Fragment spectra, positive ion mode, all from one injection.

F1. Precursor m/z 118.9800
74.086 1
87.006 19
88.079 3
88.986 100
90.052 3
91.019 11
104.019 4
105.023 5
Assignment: Reads as inorganic or metal-containing ion. This scan alone may not settle the call. Confidence 0.78. Observed at 13.0 min.

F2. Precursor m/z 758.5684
478.398 33 C26H57NO4P+
479.430 11
496.377 100 C25H55NO6P+
497.378 31
498.342 4
502.369 64
503.338 20
504.338 4
520.377 17 C27H55NO6P+
521.341 6
574.580 3
575.538 20 C38H71O3+
576.533 9 C37H70NO3+
698.659 4
Assignment: A weak lead: PC 34:2, C42H80NO8P, [M+H]+. This scan alone may not settle the call. Confidence 0.57. Observed at 13.0 min.

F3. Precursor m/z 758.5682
478.376 42
479.350 11 C25H52O6P+
496.347 100
497.343 31
498.345 5
502.349 69 C23H53NO8P+
503.334 22
504.305 5 C25H47NO7P+
520.305 18 C25H47NO8P+
521.305 6
574.506 3
575.505 22 C37H67O4+
576.496 10
698.570 4
Assignment: Ion formula probably C42H81NO8P+. This scan alone may not settle the call. Confidence 0.50. Observed at 13.0 min.

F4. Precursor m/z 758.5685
478.352 36 C28H48NO5+
479.371 12 C29H51O5+
496.330 100
497.342 28 C28H50O5P+
498.320 5 C23H49NO8P+
502.326 66 C26H49NO6P+
503.312 23 C26H48O7P+
504.334 4
520.313 17
521.292 6
574.574 2
575.517 25
576.533 9 C37H70NO3+
698.551 3
Assignment: Ion formula probably C42H81NO8P+. This scan alone may not settle the call. Confidence 0.71. Observed at 13.0 min.

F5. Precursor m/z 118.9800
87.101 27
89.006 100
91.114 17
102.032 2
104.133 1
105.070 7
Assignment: Reads as inorganic or metal-containing ion. This scan alone may not settle the call. Confidence 0.78. Observed at 13.1 min.

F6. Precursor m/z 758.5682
478.425 34 C30H56NO3+
479.437 10
496.396 100
497.416 30
498.427 5
502.387 63
503.385 24 C28H56O5P+
504.375 5
520.386 19
521.374 8
575.570 23
576.544 8 C34H75NO3P+
698.636 3
699.517 2
Assignment: Probably PC 34:2, C42H80NO8P, as [M+H]+. This scan alone may not settle the call. Confidence 0.72. Observed at 13.1 min.

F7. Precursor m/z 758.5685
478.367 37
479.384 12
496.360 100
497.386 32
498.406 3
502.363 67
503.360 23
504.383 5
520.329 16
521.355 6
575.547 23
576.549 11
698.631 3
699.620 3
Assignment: Ion formula probably C42H81NO8P+. This scan alone may not settle the call. Observed at 13.1 min.

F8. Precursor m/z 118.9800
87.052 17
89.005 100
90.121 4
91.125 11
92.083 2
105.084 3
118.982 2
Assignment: Reads as inorganic or metal-containing ion. This scan alone may not settle the call. Confidence 0.78. Observed at 13.1 min.

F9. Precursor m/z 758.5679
478.361 39 C25H53NO5P+
479.358 11
496.348 100
497.336 31 C28H50O5P+
498.314 5 C23H49NO8P+
502.344 69
503.330 19
504.357 5
520.333 19
521.323 7 C26H50O8P+
574.537 3
575.522 26
576.534 10 C37H70NO3+
577.598 2
Assignment: Ion formula probably C42H81NO8P+. The call may need more than this one scan. Confidence 0.59. Observed at 13.1 min.

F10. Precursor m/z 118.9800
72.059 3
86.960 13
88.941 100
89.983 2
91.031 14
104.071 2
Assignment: Reads as inorganic or metal-containing ion. Confidence 0.65. Observed at 13.1 min.

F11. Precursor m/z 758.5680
478.382 38
479.365 11 C29H52O3P+
496.361 100
497.344 30
498.341 6
502.352 66 C23H53NO8P+
503.350 23 C27H52O6P+
504.356 5
520.337 20 C26H51NO7P+
521.325 7 C26H50O8P+
574.534 3
575.528 24
576.536 10 C37H70NO3+
698.575 3
Assignment: Ion formula C42H81NO8P+; adduct and structure open. This scan alone may not settle the call. Confidence 0.93. Observed at 13.1 min.

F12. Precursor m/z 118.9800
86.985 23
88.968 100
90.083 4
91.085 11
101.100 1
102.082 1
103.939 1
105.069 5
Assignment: Reads as inorganic or metal-containing ion. This scan alone may not settle the call. Confidence 0.78. Observed at 13.1 min.

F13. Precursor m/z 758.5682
478.331 38 C24H49NO6P+
479.357 10
496.320 100
497.325 30
498.290 5
502.305 66
503.320 25
504.273 5 C24H43NO8P+
520.287 18
521.274 6
575.506 27 C37H67O4+
576.485 9
577.419 3
698.539 3
Assignment: Ion formula probably C42H81NO8P+. This scan alone may not settle the call. Confidence 0.78. Observed at 13.1 min.

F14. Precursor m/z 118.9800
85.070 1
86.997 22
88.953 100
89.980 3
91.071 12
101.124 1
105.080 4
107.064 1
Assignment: Reads as inorganic or metal-containing ion. This scan alone may not settle the call. Confidence 0.78. Observed at 13.1 min.

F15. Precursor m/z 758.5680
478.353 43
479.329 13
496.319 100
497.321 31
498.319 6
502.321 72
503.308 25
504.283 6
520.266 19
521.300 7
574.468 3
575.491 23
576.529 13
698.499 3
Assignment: Ion formula probably C42H81NO8P+. This scan alone may not settle the call. Observed at 13.1 min.

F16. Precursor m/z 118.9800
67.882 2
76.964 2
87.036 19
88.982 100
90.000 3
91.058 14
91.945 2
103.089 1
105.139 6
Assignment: Reads as inorganic or metal-containing ion. This scan alone may not settle the call. Confidence 0.78. Observed at 13.1 min.

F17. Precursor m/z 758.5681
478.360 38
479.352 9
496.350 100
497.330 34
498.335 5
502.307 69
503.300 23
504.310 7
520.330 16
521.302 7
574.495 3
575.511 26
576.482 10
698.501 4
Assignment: Ion formula probably C42H81NO8P+. This scan alone may not settle the call. Confidence 0.76. Observed at 13.2 min.

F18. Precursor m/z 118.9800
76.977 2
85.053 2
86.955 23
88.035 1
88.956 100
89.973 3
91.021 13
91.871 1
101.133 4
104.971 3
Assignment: Reads as inorganic or metal-containing ion. This scan alone may not settle the call. Confidence 0.78. Observed at 13.2 min.

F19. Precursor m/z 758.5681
478.380 37
479.366 10 C29H52O3P+
496.353 100 C28H51NO4P+
497.348 29
498.337 5 C27H49NO5P+
502.350 62 C23H53NO8P+
503.353 22
504.329 7
520.343 17 C26H51NO7P+
521.354 7
575.547 21
576.524 11
698.611 3
699.563 3
Assignment: Ion formula probably C42H81NO8P+. This scan alone may not settle the call. Confidence 0.77. Observed at 13.2 min.

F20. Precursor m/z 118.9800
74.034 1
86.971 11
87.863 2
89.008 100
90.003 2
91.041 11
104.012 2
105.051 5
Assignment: Reads as inorganic or metal-containing ion. This scan alone may not settle the call. Confidence 0.78. Observed at 13.2 min.

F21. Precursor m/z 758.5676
478.405 40 C26H57NO4P+
479.384 11 C26H56O5P+
496.406 100
497.399 33
498.412 4
502.366 65 C27H53NO5P+
503.371 24
504.346 9 C26H51NO6P+
520.344 16 C26H51NO7P+
521.376 7
574.646 3
575.553 24 C35H76O3P+
576.548 10
698.579 4
Assignment: A weak lead: PC 34:2, C42H80NO8P, [M+H]+. This scan alone may not settle the call. Confidence 0.53. Observed at 13.2 min.

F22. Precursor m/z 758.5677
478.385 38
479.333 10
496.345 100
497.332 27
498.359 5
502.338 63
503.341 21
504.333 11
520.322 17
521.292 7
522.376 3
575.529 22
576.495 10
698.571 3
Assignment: Ion formula probably C42H81NO8P+. This scan alone may not settle the call. Observed at 13.2 min.

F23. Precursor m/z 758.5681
478.453 41
479.423 12 C27H60O4P+
496.421 100
497.414 30 C30H58O3P+
498.357 5 C24H53NO7P+
502.404 63 C28H57NO4P+
503.386 23 C28H56O5P+
504.376 10 C27H55NO5P+
520.421 16
521.387 8
575.575 22 C39H75O2+
576.577 12
577.566 3
699.609 3
Assignment: Ion formula probably C42H81NO8P+. This scan alone may not settle the call. Confidence 0.84. Observed at 13.2 min.

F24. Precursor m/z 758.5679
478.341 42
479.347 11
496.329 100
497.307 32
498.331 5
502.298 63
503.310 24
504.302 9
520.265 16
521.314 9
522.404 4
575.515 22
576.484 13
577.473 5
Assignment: Ion formula probably C42H81NO8P+. This scan alone may not settle the call. Observed at 13.2 min.

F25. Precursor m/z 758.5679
478.360 38
479.347 11 C25H52O6P+
496.334 100
497.326 32 C24H50O8P+
498.324 5 C23H49NO8P+
502.322 62
503.314 25 C26H48O7P+
504.316 13
520.304 17 C25H47NO8P+
521.364 7 C27H54O7P+
522.361 4
575.518 25
576.538 11 C37H70NO3+
577.615 4
Assignment: Ion formula probably C42H81NO8P+. This scan alone may not settle the call. Confidence 0.58. Observed at 13.3 min.

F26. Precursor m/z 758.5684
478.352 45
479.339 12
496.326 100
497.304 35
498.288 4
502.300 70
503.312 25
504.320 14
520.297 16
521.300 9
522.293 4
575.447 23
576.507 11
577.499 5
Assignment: Ion formula probably C42H81NO8P+. This scan alone may not settle the call. Observed at 13.3 min.

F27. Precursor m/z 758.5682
478.399 45 C26H57NO4P+
479.400 15
496.375 100 C25H55NO6P+
497.345 33
498.407 6 C29H57NO3P+
502.362 63 C27H53NO5P+
503.349 27 C27H52O6P+
504.321 17
520.357 16
521.328 7 C26H50O8P+
522.367 5
575.518 24
576.547 13
577.521 5
Assignment: A weak lead: PC 34:2, C42H80NO8P, [M+H]+. This scan alone may not settle the call. Confidence 0.58. Observed at 13.3 min.

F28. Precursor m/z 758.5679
478.401 42 C26H57NO4P+
479.388 14 C26H56O5P+
496.391 100 C29H55NO3P+
497.393 37
498.359 6 C24H53NO7P+
502.340 66
503.343 26
504.394 19
520.340 18 C26H51NO7P+
521.337 8
522.322 6 C25H49NO8P+
575.536 23
576.532 13
577.564 6
Assignment: Ion formula probably C42H81NO8P+. This scan alone may not settle the call. Confidence 0.76. Observed at 13.3 min.

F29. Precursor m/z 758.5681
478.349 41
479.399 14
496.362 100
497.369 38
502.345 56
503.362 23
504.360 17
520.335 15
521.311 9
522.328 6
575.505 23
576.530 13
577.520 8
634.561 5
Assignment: Ion formula C42H81NO8P+; adduct and structure open. This scan alone may not settle the call. Observed at 13.3 min.

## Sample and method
Organism or sample type: Homo sapiens
Acquired on: LTQ Orbitrap Velos (Thermo Scientific)
Study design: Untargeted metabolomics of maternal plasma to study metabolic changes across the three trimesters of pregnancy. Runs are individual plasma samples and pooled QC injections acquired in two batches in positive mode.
Material: maternal plasma
Dataset: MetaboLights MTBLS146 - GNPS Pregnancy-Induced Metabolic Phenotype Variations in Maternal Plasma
